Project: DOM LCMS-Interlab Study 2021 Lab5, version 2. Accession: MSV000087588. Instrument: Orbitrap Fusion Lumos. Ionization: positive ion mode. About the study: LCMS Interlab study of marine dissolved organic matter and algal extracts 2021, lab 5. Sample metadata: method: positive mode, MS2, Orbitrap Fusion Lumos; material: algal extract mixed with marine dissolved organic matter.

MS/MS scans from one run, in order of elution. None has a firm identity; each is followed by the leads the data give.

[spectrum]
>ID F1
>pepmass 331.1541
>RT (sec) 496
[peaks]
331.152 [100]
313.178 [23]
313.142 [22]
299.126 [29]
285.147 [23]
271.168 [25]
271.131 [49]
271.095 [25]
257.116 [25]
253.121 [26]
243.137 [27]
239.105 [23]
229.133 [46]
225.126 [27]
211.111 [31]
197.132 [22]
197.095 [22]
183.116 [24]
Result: The ion is C19H23O5+. (p = 1.00).
Fragment ions: 183.116 C14H15+; 197.095 C14H13O+; 197.132 C15H17+; 211.111 C15H15O+; 225.126 C16H17O+; 243.137 C16H19O2+ (loss of C3H4O3); 253.121 C17H17O2+ (loss of C2H6O3); 271.095 C16H15O4+ (loss of C3H8O); 285.147 C18H21O3+ (loss of CH2O2); 331.152 C19H23O5+ precursor

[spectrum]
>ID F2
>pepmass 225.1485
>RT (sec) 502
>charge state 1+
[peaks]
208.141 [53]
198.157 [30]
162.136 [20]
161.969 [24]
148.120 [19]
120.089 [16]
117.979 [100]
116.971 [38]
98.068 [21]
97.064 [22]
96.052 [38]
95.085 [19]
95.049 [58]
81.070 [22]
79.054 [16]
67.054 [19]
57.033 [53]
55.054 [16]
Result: Ion C13H21O3+, likely [M+H]+ of C13H20O3; structure open. Much of the strong signal is not assigned to this ion.

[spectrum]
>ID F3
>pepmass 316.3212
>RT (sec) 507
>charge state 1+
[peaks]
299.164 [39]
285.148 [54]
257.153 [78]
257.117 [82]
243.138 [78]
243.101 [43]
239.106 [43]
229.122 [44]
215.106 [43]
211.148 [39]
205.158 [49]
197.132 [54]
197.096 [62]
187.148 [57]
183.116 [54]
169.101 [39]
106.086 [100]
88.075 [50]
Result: Best ion formula, uncertain: C19H42NO2+. This scan alone may not settle the call. Much of the strong signal is not assigned to this ion.

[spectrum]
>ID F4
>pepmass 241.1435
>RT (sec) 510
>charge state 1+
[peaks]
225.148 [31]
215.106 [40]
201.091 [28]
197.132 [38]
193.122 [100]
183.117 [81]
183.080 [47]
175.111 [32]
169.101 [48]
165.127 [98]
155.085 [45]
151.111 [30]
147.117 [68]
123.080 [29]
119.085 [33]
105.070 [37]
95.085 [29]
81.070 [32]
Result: Ion C13H21O4+, likely [M+H]+ of C13H20O4; structure open. (p = 0.85).
Fragment ions: 81.070 C6H9+; 95.085 C7H11+; 105.070 C8H9+; 119.085 C9H11+; 123.080 C8H11O+; 147.117 C11H15+ (loss of C2H6O4); 151.111 C10H15O+ (loss of C3H6O3); 155.085 C12H11+ (loss of CH10O4); 165.127 C11H17O+ (loss of C2H4O3); 169.101 C13H13+ (loss of H8O4); 175.111 C12H15O+ (loss of CH6O3); 193.122 C12H17O2+ (loss of CH4O2)
Candidates for C13H20O4 [M+H]+, with the chance of each: hydroxymethyl 2-(3-oxo-2-pent-2-enylcyclopentyl)acetate, CCC=CCC1C(=O)CCC1CC(=O)OCO: 13%; other: 87%

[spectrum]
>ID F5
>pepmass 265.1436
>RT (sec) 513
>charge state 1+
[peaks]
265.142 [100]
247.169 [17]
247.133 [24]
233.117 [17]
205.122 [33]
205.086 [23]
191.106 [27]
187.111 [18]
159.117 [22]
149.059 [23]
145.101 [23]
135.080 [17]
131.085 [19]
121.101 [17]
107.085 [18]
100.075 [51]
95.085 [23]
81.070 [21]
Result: The ion is C15H21O4+. (p = 1.00).
Fragment ions: 81.070 C6H9+; 95.085 C7H11+; 107.085 C8H11+; 121.101 C9H13+; 131.085 C10H11+; 135.080 C9H11O+; 145.101 C11H13+; 149.059 C9H9O2+; 159.117 C12H15+; 187.111 C13H15O+ (loss of C2H6O3); 191.106 C12H15O2+ (loss of C3H6O2); 205.086 C12H13O3+ (loss of C3H8O); 205.122 C13H17O2+ (loss of C2H4O2); 233.117 C14H17O3+ (loss of CH4O); 247.133 C15H19O3+ (loss of H2O); 265.142 C15H21O4+ precursor

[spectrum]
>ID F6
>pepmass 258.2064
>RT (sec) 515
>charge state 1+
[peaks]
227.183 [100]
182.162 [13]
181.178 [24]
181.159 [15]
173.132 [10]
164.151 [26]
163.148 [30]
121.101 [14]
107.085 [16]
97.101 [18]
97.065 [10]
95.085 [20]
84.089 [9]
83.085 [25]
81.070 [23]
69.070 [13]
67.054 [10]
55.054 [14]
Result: The ion is C14H28NO3+. This scan alone may not settle the call. (p = 0.98).
Fragment ions: 55.054 C4H7+; 67.054 C5H7+; 69.070 C5H9+; 81.070 C6H9+; 83.085 C6H11+; 95.085 C7H11+; 97.065 C6H9O+; 97.101 C7H13+; 107.085 C8H11+; 121.101 C9H13+; 163.148 C12H19+ (loss of C2H9NO3); 173.132 C13H17+ (loss of CH11NO3); 181.159 C12H21O+ (loss of C2H7NO2)

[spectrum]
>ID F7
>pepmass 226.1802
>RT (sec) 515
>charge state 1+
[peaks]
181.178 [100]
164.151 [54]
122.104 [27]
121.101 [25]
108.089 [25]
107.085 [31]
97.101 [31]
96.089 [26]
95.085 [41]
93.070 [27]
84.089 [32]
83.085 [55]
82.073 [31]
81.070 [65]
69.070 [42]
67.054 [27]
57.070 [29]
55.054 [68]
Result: Best ion formula, uncertain: C13H24NO2+. Much of the strong signal is not assigned to this ion.

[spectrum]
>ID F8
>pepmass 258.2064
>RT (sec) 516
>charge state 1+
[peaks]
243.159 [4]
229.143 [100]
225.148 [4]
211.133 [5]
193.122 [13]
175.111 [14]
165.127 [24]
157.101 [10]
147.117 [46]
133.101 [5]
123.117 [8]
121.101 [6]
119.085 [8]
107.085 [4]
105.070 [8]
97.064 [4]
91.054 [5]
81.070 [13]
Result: The ion is C14H28NO3+. This scan alone may not settle the call. Much of the strong signal is not assigned to this ion.

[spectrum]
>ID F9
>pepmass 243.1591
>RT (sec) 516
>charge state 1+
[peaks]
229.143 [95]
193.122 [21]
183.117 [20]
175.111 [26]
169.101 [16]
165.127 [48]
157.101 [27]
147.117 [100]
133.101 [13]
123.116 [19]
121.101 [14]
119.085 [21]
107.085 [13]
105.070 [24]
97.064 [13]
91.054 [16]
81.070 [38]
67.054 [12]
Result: A weak lead: FA 12:2;O2 methyl ester, C13H22O4, [M+H]+. (p = 0.53).
Fragment ions: 67.054 C5H7+; 81.070 C6H9+; 91.054 C7H7+; 97.064 C6H9O+; 105.070 C8H9+; 107.085 C8H11+; 119.085 C9H11+; 121.101 C9H13+; 123.116 C9H15+; 133.101 C10H13+; 147.117 C11H15+ (loss of C2H8O4); 157.101 C12H13+ (loss of CH10O4); 165.127 C11H17O+ (loss of C2H6O3); 175.111 C12H15O+ (loss of CH8O3); 193.122 C12H17O2+ (loss of CH6O2); 229.143 C12H21O4+ (loss of CH2)

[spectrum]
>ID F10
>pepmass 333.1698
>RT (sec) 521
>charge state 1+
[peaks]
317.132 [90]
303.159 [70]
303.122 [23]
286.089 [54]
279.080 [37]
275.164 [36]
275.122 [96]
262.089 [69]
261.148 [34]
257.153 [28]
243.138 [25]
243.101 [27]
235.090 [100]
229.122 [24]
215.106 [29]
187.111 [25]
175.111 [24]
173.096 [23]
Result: The ion is C19H25O5+. This scan alone may not settle the call. (p = 0.98).
Fragment ions: 173.096 C12H13O+; 175.111 C12H15O+; 187.111 C13H15O+; 215.106 C14H15O2+; 229.122 C15H17O2+; 243.101 C15H15O3+ (loss of C4H10O2); 243.138 C16H19O2+ (loss of C3H6O3); 257.153 C17H21O2+ (loss of C2H4O3); 261.148 C16H21O3+ (loss of C3H4O2); 275.164 C17H23O3+ (loss of C2H2O2); 303.122 C17H19O5+ (loss of C2H6); 303.159 C18H23O4+ (loss of CH2O)

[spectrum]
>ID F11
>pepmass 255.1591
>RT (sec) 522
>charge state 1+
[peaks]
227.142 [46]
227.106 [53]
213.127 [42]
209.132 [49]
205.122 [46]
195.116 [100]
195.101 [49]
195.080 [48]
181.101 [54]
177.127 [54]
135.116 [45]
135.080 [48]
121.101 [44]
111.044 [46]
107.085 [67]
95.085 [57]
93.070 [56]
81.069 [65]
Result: The ion is C14H23O4+. This scan alone may not settle the call. (p = 0.98).
Fragment ions: 81.069 C6H9+; 93.070 C7H9+; 95.085 C7H11+; 107.085 C8H11+; 111.044 C6H7O2+; 121.101 C9H13+; 135.080 C9H11O+; 135.116 C10H15+; 177.127 C12H17O+ (loss of C2H6O3); 195.101 C11H15O3+ (loss of C3H8O); 205.122 C13H17O2+ (loss of CH6O2)

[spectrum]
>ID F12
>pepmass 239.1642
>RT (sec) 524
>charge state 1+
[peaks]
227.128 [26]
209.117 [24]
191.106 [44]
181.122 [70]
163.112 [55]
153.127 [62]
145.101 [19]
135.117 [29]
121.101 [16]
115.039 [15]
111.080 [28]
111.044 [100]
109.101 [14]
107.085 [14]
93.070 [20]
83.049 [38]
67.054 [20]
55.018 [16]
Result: Best ion formula, uncertain: C14H23O3+. (p = 0.84).
Fragment ions: 55.018 C3H3O+; 67.054 C5H7+; 83.049 C5H7O+; 93.070 C7H9+; 107.085 C8H11+; 109.101 C8H13+; 111.044 C6H7O2+; 111.080 C7H11O+; 115.039 C5H7O3+; 121.101 C9H13+; 135.117 C10H15+; 145.101 C11H13+ (loss of C3H10O3); 153.127 C10H17O+ (loss of C4H6O2); 163.112 C11H15O+ (loss of C3H8O2); 181.122 C11H17O2+ (loss of C3H6O); 191.106 C12H15O2+ (loss of C2H8O); 209.117 C12H17O3+ (loss of C2H6)

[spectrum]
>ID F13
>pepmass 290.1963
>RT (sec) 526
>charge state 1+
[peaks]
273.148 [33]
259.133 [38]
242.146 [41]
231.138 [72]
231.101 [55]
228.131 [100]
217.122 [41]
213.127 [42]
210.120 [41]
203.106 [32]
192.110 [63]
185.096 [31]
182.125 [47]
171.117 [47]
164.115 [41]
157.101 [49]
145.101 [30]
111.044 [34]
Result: Ion C14H28NO5+, likely [M+NH4]+ of C14H24O5; structure open. Much of the strong signal is not assigned to this ion.

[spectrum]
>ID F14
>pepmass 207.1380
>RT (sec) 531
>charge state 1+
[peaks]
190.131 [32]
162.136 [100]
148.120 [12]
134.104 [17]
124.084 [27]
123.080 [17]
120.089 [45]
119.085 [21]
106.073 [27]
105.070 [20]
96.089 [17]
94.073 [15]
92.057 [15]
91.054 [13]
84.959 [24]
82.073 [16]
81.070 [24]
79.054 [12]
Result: The ion is C13H19O2+. This scan alone may not settle the call. Much of the strong signal is not assigned to this ion.

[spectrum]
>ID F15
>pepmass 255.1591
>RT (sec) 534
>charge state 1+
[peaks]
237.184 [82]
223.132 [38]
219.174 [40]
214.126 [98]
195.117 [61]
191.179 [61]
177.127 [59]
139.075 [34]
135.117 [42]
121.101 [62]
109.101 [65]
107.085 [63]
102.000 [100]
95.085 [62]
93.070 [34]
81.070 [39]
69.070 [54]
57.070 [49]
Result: The ion is C14H23O4+. This scan alone may not settle the call. (p = 0.98).
Fragment ions: 57.070 C4H9+; 69.070 C5H9+; 81.070 C6H9+; 93.070 C7H9+; 95.085 C7H11+; 107.085 C8H11+; 109.101 C8H13+; 121.101 C9H13+; 135.117 C10H15+; 139.075 C8H11O2+; 177.127 C12H17O+ (loss of C2H6O3); 223.132 C13H19O3+ (loss of CH4O)

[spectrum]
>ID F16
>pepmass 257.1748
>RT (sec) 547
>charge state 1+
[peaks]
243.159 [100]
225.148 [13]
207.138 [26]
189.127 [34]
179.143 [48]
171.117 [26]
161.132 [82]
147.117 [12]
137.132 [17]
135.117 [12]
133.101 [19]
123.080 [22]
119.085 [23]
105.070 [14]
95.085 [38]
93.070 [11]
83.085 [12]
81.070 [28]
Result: A weak lead: FA 13:2;O2 methyl ester, C14H24O4, [M+H]+. (p = 0.56).
Fragment ions: 81.070 C6H9+; 83.085 C6H11+; 93.070 C7H9+; 95.085 C7H11+; 105.070 C8H9+; 119.085 C9H11+; 123.080 C8H11O+; 133.101 C10H13+; 135.117 C10H15+; 137.132 C10H17+; 147.117 C11H15+; 161.132 C12H17+ (loss of C2H8O4); 171.117 C13H15+ (loss of CH10O4); 179.143 C12H19O+ (loss of C2H6O3); 189.127 C13H17O+ (loss of CH8O3); 207.138 C13H19O2+ (loss of CH6O2); 225.148 C13H21O3+ (loss of CH4O); 243.159 C13H23O4+ (loss of CH2)

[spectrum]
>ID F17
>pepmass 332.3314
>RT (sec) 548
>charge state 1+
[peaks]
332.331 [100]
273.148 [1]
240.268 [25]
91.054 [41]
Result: Tentatively Benzyl-dimethyl-tetradecylammonium, CCCCCCCCCCCCCC[N+](C)(C)Cc1ccccc1 or a related isomer (C23H42N, [M]+). Likely class: Benzene and substituted derivatives. (p = 0.64).
Fragment ions: 91.054 C7H7+; 240.268 C16H34N+ (loss of C7H8); 332.331 C23H42N+ precursor
Candidates for C23H42N [M]+, with the chance of each: Benzyl-dimethyl-tetradecylammonium, CCCCCCCCCCCCCC[N+](C)(C)Cc1ccccc1: 32%; other: 68%

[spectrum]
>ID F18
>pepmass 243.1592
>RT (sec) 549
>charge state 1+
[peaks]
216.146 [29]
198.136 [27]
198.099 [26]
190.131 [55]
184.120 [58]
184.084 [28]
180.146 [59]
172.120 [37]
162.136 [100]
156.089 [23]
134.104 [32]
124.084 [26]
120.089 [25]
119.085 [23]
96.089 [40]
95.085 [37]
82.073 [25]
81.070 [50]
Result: Best ion formula, uncertain: C13H23O4+. Much of the strong signal is not assigned to this ion.

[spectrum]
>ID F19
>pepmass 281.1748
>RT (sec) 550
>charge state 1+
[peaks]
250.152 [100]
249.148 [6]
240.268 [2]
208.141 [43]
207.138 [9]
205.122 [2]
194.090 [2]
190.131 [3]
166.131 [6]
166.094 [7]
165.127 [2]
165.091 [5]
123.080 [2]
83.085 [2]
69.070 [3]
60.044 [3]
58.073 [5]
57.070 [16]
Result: Best ion formula, uncertain: C16H25O4+. Much of the strong signal is not assigned to this ion.

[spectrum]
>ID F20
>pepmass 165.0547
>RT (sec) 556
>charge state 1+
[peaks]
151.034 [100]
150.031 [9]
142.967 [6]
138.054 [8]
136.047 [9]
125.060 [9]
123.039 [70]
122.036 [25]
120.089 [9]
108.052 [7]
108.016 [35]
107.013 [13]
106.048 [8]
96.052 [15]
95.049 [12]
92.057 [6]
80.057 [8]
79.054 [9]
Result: The ion is C9H9O3+. Much of the strong signal is not assigned to this ion.

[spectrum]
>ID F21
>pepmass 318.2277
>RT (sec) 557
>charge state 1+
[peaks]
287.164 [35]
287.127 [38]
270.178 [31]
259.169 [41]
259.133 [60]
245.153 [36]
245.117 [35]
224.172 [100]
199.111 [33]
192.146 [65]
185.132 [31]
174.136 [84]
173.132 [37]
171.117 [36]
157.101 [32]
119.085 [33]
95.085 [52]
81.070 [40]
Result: The ion is C16H32NO5+. This scan alone may not settle the call. Much of the strong signal is not assigned to this ion.

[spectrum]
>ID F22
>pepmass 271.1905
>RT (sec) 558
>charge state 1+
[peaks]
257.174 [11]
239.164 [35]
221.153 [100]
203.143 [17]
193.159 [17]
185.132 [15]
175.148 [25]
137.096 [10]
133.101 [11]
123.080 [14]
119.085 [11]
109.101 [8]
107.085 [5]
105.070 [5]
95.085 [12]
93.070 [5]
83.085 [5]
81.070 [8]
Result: A weak lead: FA 14:2;O2 methyl ester, C15H26O4, [M+H]+. (p = 0.53).
Fragment ions: 81.070 C6H9+; 83.085 C6H11+; 93.070 C7H9+; 95.085 C7H11+; 105.070 C8H9+; 107.085 C8H11+; 109.101 C8H13+; 119.085 C9H11+; 123.080 C8H11O+; 133.101 C10H13+; 137.096 C9H13O+; 175.148 C13H19+ (loss of C2H8O4); 185.132 C14H17+ (loss of CH10O4); 193.159 C13H21O+ (loss of C2H6O3); 203.143 C14H19O+ (loss of CH8O3); 221.153 C14H21O2+ (loss of CH6O2); 239.164 C14H23O3+ (loss of CH4O); 257.174 C14H25O4+ (loss of CH2)

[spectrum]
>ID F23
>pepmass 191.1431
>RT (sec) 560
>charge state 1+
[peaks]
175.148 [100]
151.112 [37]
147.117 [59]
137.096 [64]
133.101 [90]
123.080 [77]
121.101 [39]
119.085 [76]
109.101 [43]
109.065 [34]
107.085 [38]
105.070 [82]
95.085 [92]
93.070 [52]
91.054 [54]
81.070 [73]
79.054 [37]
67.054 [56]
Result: The ion is C13H19O+. (p = 1.00).
Fragment ions: 67.054 C5H7+; 79.054 C6H7+; 81.070 C6H9+; 91.054 C7H7+; 93.070 C7H9+ (loss of C6H10O); 95.085 C7H11+ (loss of C6H8O); 105.070 C8H9+ (loss of C5H10O); 107.085 C8H11+ (loss of C5H8O); 109.065 C7H9O+ (loss of C6H10); 109.101 C8H13+ (loss of C5H6O); 119.085 C9H11+ (loss of C4H8O); 121.101 C9H13+ (loss of C4H6O); 123.080 C8H11O+ (loss of C5H8); 133.101 C10H13+ (loss of C3H6O); 137.096 C9H13O+ (loss of C4H6); 147.117 C11H15+ (loss of C2H4O); 151.112 C10H15O+ (loss of C3H4)

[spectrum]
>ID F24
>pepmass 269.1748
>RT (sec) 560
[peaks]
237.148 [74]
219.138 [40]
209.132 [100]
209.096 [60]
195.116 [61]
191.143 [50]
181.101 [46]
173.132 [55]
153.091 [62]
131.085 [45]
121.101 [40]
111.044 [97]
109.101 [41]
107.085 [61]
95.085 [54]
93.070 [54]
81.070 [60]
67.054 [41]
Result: The ion is C15H25O4+. (p = 1.00).
Fragment ions: 67.054 C5H7+; 81.070 C6H9+; 93.070 C7H9+; 95.085 C7H11+; 107.085 C8H11+; 109.101 C8H13+; 111.044 C6H7O2+; 121.101 C9H13+; 131.085 C10H11+; 153.091 C9H13O2+; 173.132 C13H17+ (loss of C2H8O4); 181.101 C14H13+ (loss of CH12O4); 191.143 C13H19O+ (loss of C2H6O3); 219.138 C14H19O2+ (loss of CH6O2); 237.148 C14H21O3+ (loss of CH4O)

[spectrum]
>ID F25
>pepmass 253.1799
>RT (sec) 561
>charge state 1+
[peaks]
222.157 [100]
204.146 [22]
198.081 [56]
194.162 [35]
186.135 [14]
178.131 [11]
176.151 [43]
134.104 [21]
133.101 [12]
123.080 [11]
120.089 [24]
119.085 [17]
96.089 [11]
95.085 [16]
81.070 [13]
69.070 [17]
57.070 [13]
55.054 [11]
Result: The ion is C15H25O3+. This scan alone may not settle the call. Much of the strong signal is not assigned to this ion.
